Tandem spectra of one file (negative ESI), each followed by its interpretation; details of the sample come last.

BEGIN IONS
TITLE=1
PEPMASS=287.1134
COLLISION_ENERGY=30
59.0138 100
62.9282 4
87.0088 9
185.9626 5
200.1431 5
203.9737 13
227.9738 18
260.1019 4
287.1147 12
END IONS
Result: Tentative composition C13H19O7-. (p = 0.56) The spectrum may be mixed. Retention time: 14.5 min.
Annotated peaks: 287.1147 C13H19O7- precursor | 87.0088 C3H3O3- | 59.0138 C2H3O2-

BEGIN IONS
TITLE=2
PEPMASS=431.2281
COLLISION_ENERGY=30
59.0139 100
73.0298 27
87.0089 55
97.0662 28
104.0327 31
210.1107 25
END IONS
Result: Tentative composition C21H35O9-. (p = 0.87). Retention time: 14.5 min.
Annotated peaks: 97.0662 C6H9O- | 87.0089 C3H3O3- | 73.0298 C3H5O2- | 59.0139 C2H3O2-

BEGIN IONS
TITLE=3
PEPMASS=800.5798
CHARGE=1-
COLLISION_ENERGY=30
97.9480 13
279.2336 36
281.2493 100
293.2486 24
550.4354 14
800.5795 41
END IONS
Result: Tentative composition C44H83NO9P-. (p = 0.59). Retention time: 14.5 min.
Annotated peaks: 800.5795 C44H83NO9P- precursor | 293.2486 C19H33O2- | 281.2493 C18H33O2- | 279.2336 C18H31O2-

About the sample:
Organism: Caenorhabditis elegans
Mass spectrometer: Thermo Orbitrap ID-X Tribrid
Preparation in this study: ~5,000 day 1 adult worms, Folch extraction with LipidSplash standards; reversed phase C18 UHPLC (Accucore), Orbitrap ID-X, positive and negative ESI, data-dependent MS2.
Sample metadata: medium: NGM plates with OP50, 51 mM NaCl; method: negative mode lipidomics, C18; time: day 1 adult; genotype: osm-8(dr170) mutant; material: whole worms (day 1 adults)
Dataset: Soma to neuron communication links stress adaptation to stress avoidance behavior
